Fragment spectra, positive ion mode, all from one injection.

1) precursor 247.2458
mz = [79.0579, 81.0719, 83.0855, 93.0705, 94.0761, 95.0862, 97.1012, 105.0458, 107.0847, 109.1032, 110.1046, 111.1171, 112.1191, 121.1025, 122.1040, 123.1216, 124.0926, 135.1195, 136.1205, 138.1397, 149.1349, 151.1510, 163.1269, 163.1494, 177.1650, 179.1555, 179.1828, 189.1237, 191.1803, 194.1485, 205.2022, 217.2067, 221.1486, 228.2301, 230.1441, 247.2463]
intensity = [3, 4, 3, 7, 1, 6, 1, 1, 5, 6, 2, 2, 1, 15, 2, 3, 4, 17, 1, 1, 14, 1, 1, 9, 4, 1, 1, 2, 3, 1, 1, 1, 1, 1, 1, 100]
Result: No annotation. Retention time: 6.3 min.

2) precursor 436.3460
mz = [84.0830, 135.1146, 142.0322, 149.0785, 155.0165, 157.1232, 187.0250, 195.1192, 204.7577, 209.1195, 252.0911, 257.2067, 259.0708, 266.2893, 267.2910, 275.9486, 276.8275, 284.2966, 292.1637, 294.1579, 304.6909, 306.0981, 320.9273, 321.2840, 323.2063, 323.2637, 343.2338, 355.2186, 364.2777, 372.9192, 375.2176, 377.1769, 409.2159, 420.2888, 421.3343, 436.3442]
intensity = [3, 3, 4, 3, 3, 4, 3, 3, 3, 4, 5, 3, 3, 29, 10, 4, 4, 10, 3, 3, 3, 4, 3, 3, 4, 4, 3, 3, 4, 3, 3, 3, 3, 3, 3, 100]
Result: Best ion formula, uncertain: C26H46NO4+. A better scan would help confirm this. Retention time: 6.4 min.

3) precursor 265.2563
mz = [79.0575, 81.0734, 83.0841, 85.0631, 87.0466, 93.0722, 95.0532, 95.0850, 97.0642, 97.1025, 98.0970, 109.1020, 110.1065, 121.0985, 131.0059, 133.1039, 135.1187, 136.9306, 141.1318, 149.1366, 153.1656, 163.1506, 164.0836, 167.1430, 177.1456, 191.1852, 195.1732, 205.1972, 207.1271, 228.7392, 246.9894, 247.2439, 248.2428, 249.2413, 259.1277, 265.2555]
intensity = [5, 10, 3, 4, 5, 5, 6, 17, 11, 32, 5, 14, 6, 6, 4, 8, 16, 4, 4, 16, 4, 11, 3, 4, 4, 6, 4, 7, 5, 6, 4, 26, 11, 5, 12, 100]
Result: No confident match or formula. Retention time: 6.3 min.

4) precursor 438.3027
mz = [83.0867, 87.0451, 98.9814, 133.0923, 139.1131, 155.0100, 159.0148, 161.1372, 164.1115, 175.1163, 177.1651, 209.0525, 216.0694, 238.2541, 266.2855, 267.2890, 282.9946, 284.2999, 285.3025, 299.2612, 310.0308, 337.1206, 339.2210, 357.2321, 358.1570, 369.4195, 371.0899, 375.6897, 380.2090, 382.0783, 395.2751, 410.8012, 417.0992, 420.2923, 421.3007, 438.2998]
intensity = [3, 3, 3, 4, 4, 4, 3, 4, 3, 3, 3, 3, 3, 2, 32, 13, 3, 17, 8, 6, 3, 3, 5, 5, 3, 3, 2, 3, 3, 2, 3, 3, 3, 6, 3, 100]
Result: Mass differences fit H2O to 420.2923. By mass alone: 139.1131 C9H15O+, 87.0451 C4H7O2+, 83.0867 C6H11+. Retention time: 6.3 min.

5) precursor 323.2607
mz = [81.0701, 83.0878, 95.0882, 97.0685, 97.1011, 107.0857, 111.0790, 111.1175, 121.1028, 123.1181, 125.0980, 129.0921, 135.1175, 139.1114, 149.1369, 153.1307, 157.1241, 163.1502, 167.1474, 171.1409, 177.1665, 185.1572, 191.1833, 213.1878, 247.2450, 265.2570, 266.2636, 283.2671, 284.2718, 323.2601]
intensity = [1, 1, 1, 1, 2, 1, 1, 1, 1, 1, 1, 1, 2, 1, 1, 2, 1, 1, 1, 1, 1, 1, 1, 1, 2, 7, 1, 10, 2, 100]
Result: Best ion formula, uncertain: C20H35O3+. A better scan would help confirm this. Retention time: 6.3 min.

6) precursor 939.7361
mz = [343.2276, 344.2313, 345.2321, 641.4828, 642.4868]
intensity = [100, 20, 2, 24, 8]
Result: Best ion formula, uncertain: C60H100NaO6+. This ion alone may not settle the call. Retention time: 6.5 min.
Assigned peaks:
- 343.2276 C22H31O3+
- 641.4828 C40H65O6+

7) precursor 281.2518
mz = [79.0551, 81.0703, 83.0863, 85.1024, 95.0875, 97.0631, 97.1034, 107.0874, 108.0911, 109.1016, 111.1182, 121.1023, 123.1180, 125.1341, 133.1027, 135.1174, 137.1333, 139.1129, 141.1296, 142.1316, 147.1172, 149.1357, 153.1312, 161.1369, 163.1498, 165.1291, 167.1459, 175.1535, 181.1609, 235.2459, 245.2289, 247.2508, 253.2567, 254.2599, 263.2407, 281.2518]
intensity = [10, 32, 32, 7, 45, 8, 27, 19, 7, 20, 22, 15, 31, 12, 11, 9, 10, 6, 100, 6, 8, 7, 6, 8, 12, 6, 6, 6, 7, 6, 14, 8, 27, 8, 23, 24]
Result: Possibly a dimer of the ion at 141.1296. Mass differences fit H2O to 263.2407, CO to 253.2567. By mass alone: 81.0703 C6H9+, 79.0551 C6H7+. Retention time: 6.5 min.

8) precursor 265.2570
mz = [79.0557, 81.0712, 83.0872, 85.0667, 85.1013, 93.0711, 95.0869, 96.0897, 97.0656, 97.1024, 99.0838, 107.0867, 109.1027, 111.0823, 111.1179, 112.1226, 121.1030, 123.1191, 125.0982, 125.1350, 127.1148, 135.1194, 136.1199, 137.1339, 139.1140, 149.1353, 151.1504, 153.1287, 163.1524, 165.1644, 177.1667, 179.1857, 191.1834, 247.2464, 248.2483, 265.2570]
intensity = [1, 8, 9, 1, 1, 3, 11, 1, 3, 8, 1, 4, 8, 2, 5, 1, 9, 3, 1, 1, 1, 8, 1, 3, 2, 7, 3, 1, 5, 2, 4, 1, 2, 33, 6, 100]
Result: Mass differences fit H2O to 247.2464. Retention time: 6.3 min.

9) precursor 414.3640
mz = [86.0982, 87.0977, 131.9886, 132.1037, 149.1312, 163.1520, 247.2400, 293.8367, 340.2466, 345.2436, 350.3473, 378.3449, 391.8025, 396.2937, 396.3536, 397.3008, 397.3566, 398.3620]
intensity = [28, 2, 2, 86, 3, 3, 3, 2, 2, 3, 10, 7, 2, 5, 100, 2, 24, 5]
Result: Mass differences fit H2O to 396.3536, CH2O2 + H2O to 350.3473. Retention time: 6.4 min.

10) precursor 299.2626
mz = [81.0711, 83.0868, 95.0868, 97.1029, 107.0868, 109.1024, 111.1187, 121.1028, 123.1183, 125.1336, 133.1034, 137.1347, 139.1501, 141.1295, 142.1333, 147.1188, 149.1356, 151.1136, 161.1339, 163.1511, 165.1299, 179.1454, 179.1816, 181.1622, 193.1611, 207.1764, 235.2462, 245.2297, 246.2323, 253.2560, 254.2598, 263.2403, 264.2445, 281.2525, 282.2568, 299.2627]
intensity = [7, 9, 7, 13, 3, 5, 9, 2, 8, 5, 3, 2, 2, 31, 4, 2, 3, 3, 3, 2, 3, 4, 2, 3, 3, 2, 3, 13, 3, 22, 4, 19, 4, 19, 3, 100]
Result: Mass differences fit H2O to 281.2525, 2 H2O to 263.2403, CH2O2 to 253.2560, 3 H2O to 245.2297. By mass alone: 95.0868 C7H11+, 83.0868 C6H11+, 81.0711 C6H9+. Retention time: 6.5 min.

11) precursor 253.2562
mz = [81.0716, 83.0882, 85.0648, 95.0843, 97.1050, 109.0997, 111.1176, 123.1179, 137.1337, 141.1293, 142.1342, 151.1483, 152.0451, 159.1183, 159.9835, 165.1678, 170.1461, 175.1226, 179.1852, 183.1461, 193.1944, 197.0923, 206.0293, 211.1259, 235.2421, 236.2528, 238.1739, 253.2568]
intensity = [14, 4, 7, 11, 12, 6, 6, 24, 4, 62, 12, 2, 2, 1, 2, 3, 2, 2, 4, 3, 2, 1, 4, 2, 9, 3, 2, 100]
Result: Unknown. Retention time: 6.5 min.

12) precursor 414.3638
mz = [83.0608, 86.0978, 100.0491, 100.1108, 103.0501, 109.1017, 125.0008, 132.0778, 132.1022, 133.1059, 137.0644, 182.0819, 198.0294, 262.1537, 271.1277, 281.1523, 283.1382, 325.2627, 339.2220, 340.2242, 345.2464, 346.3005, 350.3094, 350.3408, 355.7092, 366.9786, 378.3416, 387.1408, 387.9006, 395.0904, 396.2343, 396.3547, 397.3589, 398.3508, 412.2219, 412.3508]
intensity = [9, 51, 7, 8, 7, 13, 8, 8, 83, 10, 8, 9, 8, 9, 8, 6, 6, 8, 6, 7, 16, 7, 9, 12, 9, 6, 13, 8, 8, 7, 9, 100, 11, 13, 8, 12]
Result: Mass differences fit H2O to 396.3547, 2 H2O to 378.3416. By mass alone: 109.1017 C8H13+, 100.1108 C6H14N+, 83.0608 C4H7N2+. Retention time: 6.4 min.

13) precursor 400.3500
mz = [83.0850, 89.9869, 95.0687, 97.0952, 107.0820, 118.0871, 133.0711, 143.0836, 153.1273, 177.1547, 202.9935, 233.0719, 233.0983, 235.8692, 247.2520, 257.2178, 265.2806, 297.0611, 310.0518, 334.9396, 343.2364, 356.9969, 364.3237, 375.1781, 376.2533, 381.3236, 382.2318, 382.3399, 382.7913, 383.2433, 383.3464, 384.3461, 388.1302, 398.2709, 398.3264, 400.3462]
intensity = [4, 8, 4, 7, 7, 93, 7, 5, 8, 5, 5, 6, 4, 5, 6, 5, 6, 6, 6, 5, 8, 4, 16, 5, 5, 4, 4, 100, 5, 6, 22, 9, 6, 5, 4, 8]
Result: Mass differences fit H2O to 382.3399. By mass alone: 118.0871 C5H12NO2+. Retention time: 6.2 min.

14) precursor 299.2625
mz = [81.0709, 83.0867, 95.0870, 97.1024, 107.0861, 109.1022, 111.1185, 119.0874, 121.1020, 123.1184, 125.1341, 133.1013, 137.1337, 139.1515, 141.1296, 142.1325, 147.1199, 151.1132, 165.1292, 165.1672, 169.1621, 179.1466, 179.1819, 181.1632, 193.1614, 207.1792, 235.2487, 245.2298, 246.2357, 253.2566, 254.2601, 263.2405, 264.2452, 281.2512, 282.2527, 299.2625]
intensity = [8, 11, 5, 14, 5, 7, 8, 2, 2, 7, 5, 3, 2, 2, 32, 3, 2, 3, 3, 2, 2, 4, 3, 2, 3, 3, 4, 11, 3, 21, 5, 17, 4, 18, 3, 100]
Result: Mass differences fit H2O to 281.2512, 2 H2O to 263.2405, CH2O2 to 253.2566, 3 H2O to 245.2298. By mass alone: 97.1024 C7H13+, 83.0867 C6H11+, 81.0709 C6H9+. Retention time: 6.5 min.

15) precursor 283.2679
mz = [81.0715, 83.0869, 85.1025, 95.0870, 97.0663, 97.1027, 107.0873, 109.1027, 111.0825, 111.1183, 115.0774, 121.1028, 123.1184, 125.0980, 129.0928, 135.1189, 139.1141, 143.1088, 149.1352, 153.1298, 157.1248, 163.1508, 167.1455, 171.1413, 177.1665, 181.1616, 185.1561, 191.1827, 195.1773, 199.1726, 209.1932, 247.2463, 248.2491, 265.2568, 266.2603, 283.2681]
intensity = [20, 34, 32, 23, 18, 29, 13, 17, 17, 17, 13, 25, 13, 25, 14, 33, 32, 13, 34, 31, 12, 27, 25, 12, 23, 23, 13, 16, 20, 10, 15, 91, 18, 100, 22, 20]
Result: Mass differences fit H2O to 265.2568, 2 H2O to 247.2463. Retention time: 6.3 min.

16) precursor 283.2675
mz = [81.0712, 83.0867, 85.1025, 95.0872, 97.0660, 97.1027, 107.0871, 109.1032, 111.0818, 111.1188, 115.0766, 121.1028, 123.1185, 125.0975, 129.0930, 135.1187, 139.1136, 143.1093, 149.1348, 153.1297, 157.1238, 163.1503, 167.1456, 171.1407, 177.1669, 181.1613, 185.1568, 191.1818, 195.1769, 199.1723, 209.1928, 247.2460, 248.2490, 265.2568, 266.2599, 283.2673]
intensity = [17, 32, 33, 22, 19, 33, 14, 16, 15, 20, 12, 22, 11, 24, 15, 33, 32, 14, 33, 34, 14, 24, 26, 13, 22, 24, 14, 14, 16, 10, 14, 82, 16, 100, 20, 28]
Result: Mass differences fit H2O to 265.2568, 2 H2O to 247.2460. By mass alone: 83.0867 C6H11+, 81.0712 C6H9+. Retention time: 6.3 min.

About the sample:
Organism or sample type: Homo sapiens
Instrument: impact
Sample: time: day 24; method: C18 reverse phase, ESI positive, Maxis Impact HD; clinical group: healthy; material: feces; extract: ethanol-water (9:1)
Study: Malawi Legume Study
Repository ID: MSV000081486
